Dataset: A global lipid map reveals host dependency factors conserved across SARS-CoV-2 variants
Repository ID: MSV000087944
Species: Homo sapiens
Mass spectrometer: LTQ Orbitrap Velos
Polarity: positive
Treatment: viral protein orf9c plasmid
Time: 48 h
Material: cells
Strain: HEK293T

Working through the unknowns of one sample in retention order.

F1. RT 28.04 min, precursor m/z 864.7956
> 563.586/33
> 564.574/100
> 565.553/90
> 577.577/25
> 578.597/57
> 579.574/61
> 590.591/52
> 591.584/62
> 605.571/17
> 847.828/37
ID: Tentative composition C54H104NO6+. The selected precursor is its M+2 isotope peak.

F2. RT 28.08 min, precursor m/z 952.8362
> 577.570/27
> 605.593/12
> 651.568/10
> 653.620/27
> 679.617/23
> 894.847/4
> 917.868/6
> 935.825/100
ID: The ion is C61H110NO6+.

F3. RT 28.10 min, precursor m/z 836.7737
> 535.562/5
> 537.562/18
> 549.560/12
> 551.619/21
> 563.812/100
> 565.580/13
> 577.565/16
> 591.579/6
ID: Tentative composition C52H102NO6+. A better scan would help confirm this. Some main peaks are unassigned, so the spectrum may be mixed.

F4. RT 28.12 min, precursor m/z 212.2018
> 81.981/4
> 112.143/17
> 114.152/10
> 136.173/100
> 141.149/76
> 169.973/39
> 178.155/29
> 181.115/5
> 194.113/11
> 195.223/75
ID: Tentative composition C13H26NO+. Some main peaks are unassigned, so the spectrum may be mixed.

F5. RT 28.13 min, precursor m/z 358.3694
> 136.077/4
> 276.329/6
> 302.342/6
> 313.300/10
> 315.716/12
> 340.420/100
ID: Tentative composition C22H48NO2+. Some main peaks are unassigned, so the spectrum may be mixed.

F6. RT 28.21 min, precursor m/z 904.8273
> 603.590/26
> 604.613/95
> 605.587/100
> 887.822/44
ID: The ion is C57H108NO6+. The selected precursor is its M+2 isotope peak.

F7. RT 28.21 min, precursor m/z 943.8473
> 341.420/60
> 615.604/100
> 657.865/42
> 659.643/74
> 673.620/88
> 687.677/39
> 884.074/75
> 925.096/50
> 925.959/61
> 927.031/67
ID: Tentative composition C59H111N2O6+. Another ion of the same compound would help confirm this.

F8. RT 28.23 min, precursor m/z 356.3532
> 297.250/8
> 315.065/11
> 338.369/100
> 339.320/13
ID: Tentative composition C22H46NO2+. Some main peaks are unassigned, so the spectrum may be mixed.

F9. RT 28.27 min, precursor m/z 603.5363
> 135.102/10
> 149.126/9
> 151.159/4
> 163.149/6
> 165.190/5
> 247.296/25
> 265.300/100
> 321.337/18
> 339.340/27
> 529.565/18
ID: The ion is C39H71O4+. A better scan would help confirm this. Some main peaks are unassigned, so the spectrum may be mixed.

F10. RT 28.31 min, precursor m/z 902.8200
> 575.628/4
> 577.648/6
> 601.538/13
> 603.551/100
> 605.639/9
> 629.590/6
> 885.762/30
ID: The ion is C57H108NO6+.

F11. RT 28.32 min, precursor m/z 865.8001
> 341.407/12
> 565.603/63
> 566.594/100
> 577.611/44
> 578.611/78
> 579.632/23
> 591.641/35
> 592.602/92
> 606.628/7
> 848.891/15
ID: Tentative composition C53H105N2O6+. A better scan would help confirm this.

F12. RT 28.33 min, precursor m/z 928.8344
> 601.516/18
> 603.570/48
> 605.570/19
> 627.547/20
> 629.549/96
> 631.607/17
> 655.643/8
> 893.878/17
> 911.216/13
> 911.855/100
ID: The ion is C59H110NO6+.

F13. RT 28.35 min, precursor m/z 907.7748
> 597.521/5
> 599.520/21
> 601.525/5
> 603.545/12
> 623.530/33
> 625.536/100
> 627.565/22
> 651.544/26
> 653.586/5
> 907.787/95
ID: The ion is C57H104NaO6+. A better scan would help confirm this.

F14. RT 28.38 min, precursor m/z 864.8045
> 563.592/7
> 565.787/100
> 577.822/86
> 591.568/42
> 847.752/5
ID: Tentative composition C54H106NO6+. Some main peaks are unassigned, so the spectrum may be mixed.

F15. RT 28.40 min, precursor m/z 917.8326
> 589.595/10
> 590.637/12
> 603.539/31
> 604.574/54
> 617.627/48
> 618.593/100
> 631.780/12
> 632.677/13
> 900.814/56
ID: Tentative composition C57H109N2O6+. Another ion of the same compound would help confirm this.

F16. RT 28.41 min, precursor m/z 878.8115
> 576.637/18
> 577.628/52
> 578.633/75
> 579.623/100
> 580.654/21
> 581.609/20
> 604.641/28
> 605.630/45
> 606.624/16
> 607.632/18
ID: Tentative composition C55H106NO6+. The selected precursor is its M+2 isotope peak.

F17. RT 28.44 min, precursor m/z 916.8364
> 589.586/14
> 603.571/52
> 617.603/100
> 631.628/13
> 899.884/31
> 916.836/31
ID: Tentative composition C58H110NO6+.

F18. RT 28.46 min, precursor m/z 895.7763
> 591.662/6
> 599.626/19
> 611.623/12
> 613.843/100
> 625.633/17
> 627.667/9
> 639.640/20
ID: The ion is C56H104NaO6+. A better scan would help confirm this.

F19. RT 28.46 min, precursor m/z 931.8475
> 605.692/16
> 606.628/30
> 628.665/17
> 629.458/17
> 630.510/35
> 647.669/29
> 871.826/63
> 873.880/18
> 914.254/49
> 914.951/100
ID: Tentative composition C58H111N2O6+. Another ion of the same compound would help confirm this.

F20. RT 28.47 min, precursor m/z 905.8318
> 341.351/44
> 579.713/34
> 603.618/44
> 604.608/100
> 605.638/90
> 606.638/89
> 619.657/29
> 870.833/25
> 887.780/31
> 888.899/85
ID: Tentative composition C56H109N2O6+. Another ion of the same compound would help confirm this.

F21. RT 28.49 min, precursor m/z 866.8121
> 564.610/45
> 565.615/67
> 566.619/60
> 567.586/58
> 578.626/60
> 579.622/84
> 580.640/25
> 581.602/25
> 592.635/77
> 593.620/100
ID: Tentative composition C54H106NO6+. The selected precursor is its M+2 isotope peak.

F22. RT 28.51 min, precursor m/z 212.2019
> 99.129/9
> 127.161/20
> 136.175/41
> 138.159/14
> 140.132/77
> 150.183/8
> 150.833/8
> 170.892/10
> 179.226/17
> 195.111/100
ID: Tentative composition C13H26NO+. A better scan would help confirm this. Some main peaks are unassigned, so the spectrum may be mixed.

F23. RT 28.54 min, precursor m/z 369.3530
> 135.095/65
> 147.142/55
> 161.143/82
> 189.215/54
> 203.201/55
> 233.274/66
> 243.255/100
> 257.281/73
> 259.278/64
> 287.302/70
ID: The ion is C27H45+. A better scan would help confirm this. Some main peaks are unassigned, so the spectrum may be mixed.

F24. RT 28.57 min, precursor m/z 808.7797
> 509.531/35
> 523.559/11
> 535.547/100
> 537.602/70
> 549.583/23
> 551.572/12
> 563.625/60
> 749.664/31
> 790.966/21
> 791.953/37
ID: Tentative composition C51H102NO5+. A better scan would help confirm this.

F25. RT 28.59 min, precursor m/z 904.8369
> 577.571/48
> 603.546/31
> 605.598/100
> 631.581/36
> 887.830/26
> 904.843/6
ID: Tentative composition C57H110NO6+.

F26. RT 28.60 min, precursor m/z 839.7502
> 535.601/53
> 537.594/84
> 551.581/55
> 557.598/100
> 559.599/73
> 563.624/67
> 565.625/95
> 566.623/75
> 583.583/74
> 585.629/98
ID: Tentative composition C53H100NaO5+. Another ion of the same compound would help confirm this.

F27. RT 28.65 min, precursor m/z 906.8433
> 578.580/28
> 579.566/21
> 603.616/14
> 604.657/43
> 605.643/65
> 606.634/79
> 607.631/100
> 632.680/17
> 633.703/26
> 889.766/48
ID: The ion is C57H110NO6+. The selected precursor is its M+2 isotope peak.

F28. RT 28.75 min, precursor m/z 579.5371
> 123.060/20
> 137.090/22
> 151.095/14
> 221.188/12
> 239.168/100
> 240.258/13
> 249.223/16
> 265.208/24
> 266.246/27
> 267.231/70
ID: The ion is C37H71O4+. A better scan would help confirm this. Some main peaks are unassigned, so the spectrum may be mixed.

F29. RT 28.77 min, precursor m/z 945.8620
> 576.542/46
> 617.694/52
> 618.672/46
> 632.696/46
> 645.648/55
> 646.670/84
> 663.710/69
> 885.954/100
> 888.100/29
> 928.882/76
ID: Tentative composition C59H113N2O6+. Another ion of the same compound would help confirm this.

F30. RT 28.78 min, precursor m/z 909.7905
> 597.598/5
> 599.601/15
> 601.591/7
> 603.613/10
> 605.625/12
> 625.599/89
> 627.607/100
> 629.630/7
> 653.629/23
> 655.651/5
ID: Ion C57H106NaO6+, likely [M+Na]+ of C57H106O6; structure open. A better scan would help confirm this. Estimated probability 0.92.
Fragment ions: 599.601 = C38H79O4+; 601.591 = C39H78NaO2+; 605.625 = C41H81O2+; 627.607 = C41H80NaO2+

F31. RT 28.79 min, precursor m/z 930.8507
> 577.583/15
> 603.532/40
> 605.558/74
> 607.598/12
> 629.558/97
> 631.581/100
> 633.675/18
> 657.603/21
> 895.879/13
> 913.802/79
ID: The ion is C59H112NO6+.

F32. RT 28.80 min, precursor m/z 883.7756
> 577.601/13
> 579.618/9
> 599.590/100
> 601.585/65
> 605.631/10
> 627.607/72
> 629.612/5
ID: The ion is C55H104NaO6+. A better scan would help confirm this.

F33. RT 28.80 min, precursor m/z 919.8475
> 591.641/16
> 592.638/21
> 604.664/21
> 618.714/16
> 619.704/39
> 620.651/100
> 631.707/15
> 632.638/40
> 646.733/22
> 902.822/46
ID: Tentative composition C57H111N2O6+. Another ion of the same compound would help confirm this. Estimated probability 0.61.
Fragment ions: 632.638 = C42H82NO2+; 902.822 = C57H108NO6+

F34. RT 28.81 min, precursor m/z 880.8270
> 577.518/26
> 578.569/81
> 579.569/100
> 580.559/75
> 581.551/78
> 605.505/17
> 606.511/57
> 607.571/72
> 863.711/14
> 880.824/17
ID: Tentative composition C55H108NO6+. The selected precursor is its M+2 isotope peak.
